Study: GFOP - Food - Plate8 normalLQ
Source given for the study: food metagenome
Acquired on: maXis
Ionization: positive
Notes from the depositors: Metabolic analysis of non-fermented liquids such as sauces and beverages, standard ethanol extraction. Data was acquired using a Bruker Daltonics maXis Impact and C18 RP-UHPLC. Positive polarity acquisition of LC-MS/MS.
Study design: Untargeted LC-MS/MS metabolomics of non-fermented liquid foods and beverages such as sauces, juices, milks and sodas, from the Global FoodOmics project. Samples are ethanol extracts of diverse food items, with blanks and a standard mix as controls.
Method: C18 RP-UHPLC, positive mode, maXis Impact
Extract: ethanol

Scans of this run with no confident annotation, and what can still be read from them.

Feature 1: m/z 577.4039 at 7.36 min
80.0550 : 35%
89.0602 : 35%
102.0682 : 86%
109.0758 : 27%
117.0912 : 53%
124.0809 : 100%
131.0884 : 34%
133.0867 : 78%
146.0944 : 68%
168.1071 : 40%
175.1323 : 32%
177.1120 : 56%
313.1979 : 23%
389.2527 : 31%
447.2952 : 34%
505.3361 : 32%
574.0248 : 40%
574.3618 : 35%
Fragments with one fitting formula: 109.0758 C6H9N2+, 89.0602 C4H9O2+. Formula: undetermined. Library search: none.

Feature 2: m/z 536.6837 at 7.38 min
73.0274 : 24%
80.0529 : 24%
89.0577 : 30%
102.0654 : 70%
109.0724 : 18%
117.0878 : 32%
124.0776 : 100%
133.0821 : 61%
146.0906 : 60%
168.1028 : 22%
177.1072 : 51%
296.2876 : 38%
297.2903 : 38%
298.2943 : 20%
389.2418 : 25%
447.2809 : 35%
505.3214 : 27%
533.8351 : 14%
Fragments with one fitting formula: 102.0654 C3H8N3O+. Formula: undetermined. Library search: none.

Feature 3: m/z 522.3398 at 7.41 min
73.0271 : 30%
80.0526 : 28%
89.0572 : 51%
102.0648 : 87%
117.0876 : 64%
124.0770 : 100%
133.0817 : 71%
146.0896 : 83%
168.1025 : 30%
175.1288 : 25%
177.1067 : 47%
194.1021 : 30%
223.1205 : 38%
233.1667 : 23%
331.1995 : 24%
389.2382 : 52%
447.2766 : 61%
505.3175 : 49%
Formula: undetermined. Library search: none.

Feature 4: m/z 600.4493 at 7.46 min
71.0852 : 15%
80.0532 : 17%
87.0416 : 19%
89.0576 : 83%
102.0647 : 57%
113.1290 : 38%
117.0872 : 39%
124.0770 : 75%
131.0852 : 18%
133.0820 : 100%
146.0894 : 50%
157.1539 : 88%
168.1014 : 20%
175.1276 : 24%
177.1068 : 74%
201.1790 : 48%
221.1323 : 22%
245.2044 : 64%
Fragments with one fitting formula: 131.0852 C10H11+, 71.0852 C5H11+. Formula: undetermined. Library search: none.

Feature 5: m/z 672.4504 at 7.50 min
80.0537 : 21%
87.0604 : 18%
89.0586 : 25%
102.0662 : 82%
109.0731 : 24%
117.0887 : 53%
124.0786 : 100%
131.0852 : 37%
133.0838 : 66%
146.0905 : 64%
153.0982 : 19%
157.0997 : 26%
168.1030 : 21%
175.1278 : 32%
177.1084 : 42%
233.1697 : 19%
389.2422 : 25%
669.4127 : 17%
Fragments with one fitting formula: 168.1030 C9H14NO2+, 131.0852 C10H11+. Formula: undetermined. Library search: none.

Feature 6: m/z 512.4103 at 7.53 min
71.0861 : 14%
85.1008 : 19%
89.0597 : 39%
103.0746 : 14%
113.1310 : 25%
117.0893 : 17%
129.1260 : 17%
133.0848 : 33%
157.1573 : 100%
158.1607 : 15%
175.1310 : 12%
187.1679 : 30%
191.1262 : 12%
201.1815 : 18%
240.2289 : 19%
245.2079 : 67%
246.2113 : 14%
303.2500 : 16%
Fragments with one fitting formula: 89.0597 C4H9O2+, 85.1008 C6H13+, 71.0861 C5H11+. Formula: undetermined. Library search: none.

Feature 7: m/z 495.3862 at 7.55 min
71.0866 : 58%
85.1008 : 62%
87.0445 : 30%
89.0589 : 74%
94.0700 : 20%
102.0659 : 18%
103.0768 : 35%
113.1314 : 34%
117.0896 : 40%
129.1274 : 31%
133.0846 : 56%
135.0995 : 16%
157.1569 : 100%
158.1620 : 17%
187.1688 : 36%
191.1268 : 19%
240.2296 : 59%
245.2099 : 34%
Best ion formula, uncertain: C26H55O8+.

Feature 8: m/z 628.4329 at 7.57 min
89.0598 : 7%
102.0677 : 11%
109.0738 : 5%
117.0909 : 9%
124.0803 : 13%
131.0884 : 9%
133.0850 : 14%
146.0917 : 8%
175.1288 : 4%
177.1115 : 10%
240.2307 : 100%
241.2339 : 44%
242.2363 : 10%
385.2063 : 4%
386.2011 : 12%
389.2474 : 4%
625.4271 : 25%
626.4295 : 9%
Fragments with one fitting formula: 146.0917 C5H12N3O2+, 89.0598 C4H9O2+. Formula: undetermined. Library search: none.

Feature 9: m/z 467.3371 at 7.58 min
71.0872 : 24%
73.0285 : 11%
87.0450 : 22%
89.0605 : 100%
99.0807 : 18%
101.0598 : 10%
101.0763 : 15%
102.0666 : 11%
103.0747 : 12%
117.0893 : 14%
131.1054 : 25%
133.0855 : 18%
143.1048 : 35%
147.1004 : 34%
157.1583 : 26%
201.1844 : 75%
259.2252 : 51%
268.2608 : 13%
Best ion formula, uncertain: C27H47O6+.
Peak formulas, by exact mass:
- 201.1844: C12H25O2+
- 157.1583: C10H21O+
- 103.0747: C5H11O2+
- 101.0598: C5H9O2+
- 99.0807: C6H11O+
- 87.0450: C4H7O2+
- 73.0285: C3H5O2+

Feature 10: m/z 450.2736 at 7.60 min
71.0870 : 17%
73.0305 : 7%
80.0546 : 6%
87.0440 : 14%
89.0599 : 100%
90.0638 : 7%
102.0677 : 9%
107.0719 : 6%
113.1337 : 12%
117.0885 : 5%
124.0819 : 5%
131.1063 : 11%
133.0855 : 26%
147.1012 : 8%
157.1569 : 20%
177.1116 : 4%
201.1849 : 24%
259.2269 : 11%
Fragments with one fitting formula: 89.0599 C4H9O2+, 87.0440 C4H7O2+. Formula: undetermined. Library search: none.

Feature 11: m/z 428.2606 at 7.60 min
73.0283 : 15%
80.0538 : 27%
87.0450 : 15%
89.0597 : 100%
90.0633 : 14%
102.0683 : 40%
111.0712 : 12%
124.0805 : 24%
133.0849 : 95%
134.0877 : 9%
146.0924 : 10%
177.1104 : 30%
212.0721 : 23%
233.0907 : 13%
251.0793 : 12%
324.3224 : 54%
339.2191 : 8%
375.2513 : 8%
Fragments with one fitting formula: 146.0924 C5H12N3O2+, 89.0597 C4H9O2+, 87.0450 C4H7O2+, 73.0283 C3H5O2+. Formula: undetermined. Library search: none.

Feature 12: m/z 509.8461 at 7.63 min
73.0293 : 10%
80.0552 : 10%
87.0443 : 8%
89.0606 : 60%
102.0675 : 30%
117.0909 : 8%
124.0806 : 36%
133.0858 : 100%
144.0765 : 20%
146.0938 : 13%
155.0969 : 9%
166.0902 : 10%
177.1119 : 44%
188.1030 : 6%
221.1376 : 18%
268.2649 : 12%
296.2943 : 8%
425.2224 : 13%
Fragments with one fitting formula: 144.0765 C5H10N3O2+, 89.0606 C4H9O2+, 87.0443 C4H7O2+, 73.0293 C3H5O2+. Formula: undetermined. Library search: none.

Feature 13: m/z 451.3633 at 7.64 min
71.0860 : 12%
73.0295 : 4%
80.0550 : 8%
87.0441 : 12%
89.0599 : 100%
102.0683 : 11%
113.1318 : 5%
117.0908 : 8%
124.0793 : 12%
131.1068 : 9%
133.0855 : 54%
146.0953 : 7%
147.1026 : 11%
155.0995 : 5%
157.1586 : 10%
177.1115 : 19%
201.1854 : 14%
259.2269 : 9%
Likely formula C24H50O7 ([M+H]+, ion C24H51O7+).
Possible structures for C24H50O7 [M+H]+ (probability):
- Hexaethylene glycol monododecyl ether, CCCCCCCCCCCCOCCOCCOCCOCCOCCOCCO: 0.31
- none of these: 0.69
Peak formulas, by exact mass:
- 259.2269: C15H31O3+ (C9H20O4 lost)
- 201.1854: C12H25O2+
- 157.1586: C10H21O+
- 147.1026: C7H15O3+
- 131.1068: C7H15O2+
- 117.0908: C6H13O2+
- 113.1318: C8H17+
- 87.0441: C4H7O2+
- 73.0295: C3H5O2+
- 71.0860: C5H11+

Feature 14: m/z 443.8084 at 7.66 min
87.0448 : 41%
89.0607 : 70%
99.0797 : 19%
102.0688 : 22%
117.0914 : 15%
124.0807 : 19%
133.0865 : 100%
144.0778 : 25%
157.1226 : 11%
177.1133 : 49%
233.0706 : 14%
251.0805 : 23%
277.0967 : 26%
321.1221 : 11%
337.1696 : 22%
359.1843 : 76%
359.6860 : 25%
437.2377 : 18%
Fragments with one fitting formula: 117.0914 C6H13O2+, 89.0607 C4H9O2+, 87.0448 C4H7O2+. Formula: undetermined. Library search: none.

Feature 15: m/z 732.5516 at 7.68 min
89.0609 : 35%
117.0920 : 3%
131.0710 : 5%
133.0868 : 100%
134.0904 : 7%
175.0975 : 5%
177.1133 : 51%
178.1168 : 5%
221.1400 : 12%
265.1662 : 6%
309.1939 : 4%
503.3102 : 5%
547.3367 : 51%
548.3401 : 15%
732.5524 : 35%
Likely formula C36H74O13 ([M+NH4]+, ion C36H78NO13+).
Possible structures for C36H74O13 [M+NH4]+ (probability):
- CCCCCCCCCCCCOCCOCCOCCOCCOCCOCCOCCOCCOCCOCCOCCOCCO: 0.24
- CCCCCCCCCCC(C)OCCOCCOCCOCCOCCOCCOCCOCCOCCOCCOCCOCCO (in silico): 0.04
- none of these: 0.72
Peak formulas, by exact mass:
- 732.5524: C36H78NO13+ (precursor)
- 265.1662: C12H25O6+
- 221.1400: C13H19NO2+•
- 175.0975: C8H15O4+
- 131.0710: C6H11O3+

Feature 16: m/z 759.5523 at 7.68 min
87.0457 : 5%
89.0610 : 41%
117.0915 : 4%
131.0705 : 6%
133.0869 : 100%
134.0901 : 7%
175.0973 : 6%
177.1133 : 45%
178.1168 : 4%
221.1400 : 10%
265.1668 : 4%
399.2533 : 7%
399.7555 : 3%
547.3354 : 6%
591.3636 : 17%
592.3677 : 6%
Likely formula C38H78O14 ([M+H]+, ion C38H79O14+).
Possible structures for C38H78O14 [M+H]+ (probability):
- CCCCCCCCCCCCOCCOCCOCCOCCOCCOCCOCCOCCOCCOCCOCCOCCOCCO: 0.38
- none of these: 0.62
Peak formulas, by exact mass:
- 547.3354: C24H51O13+
- 399.2533: C25H35O4+
- 221.1400: C10H21O5+
- 175.0973: C8H15O4+
- 131.0705: C6H11O3+
- 117.0915: C6H13O2+

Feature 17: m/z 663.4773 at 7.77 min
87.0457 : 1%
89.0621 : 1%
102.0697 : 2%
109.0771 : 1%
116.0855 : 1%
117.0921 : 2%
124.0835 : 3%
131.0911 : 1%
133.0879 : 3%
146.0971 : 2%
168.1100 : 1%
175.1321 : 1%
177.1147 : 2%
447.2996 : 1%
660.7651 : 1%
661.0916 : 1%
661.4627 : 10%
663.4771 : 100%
Fragments with one fitting formula: 146.0971 C10H12N+, 117.0921 C6H13O2+, 109.0771 C6H9N2+. Formula: undetermined. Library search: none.

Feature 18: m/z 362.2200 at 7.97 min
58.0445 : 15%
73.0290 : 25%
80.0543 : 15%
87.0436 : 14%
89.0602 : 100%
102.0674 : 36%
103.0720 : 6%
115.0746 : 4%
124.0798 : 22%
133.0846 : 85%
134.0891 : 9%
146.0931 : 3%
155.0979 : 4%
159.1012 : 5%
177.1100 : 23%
Fragments with one fitting formula: 89.0602 C4H9O2+, 87.0436 C4H7O2+, 73.0290 C3H5O2+. Formula: undetermined. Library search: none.

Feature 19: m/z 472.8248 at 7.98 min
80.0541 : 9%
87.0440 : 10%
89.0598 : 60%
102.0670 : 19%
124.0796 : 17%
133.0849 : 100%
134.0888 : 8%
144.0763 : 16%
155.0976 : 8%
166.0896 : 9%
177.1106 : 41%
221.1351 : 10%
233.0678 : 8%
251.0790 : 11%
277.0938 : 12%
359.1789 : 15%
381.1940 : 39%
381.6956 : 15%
Fragments with one fitting formula: 144.0763 C5H10N3O2+, 89.0598 C4H9O2+, 87.0440 C4H7O2+. Formula: undetermined. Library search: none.

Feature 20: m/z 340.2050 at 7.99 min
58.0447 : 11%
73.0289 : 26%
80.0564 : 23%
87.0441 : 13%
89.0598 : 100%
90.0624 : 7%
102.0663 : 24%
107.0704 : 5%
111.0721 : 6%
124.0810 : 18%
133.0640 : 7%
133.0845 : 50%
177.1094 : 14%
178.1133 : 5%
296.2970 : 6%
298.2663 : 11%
Fragments with one fitting formula: 107.0704 C4H11O3+, 89.0598 C4H9O2+, 87.0441 C4H7O2+, 73.0289 C3H5O2+. Formula: undetermined. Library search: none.

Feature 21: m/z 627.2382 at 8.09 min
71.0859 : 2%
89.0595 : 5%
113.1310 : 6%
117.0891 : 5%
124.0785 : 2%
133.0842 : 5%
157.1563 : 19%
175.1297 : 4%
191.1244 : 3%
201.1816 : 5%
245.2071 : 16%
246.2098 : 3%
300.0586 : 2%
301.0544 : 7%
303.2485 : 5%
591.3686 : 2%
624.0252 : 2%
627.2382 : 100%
Fragments with one fitting formula: 89.0595 C4H9O2+, 71.0859 C5H11+. Formula: undetermined. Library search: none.

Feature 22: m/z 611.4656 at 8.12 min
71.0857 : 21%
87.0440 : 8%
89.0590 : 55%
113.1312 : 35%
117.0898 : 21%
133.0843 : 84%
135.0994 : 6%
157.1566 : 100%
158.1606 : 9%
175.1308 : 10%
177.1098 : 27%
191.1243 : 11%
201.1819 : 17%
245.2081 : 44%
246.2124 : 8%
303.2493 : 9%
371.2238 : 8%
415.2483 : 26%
Fragments with one fitting formula: 89.0590 C4H9O2+, 87.0440 C4H7O2+, 71.0857 C5H11+. Formula: undetermined. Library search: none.

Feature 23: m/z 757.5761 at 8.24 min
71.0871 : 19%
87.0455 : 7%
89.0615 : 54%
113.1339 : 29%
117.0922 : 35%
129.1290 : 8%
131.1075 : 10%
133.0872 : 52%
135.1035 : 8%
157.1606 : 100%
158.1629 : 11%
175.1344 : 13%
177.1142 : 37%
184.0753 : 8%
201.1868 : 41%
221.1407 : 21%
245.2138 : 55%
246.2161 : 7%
Fragments with one fitting formula: 131.1075 C7H15O2+. Formula: undetermined. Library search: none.

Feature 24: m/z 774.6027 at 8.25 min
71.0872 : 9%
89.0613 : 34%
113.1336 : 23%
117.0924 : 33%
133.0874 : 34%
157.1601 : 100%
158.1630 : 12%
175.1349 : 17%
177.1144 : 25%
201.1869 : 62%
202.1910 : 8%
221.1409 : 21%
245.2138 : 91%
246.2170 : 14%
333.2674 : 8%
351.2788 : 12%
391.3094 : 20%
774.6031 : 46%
Fragments with one fitting formula: 113.1336 C8H17+. Formula: undetermined. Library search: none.

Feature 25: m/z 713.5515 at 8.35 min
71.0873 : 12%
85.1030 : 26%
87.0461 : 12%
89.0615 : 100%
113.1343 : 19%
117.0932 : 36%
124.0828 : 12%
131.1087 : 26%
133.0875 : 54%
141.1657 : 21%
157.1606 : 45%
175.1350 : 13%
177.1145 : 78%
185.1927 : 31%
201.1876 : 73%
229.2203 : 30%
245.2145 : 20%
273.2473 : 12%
Formula: undetermined. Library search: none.
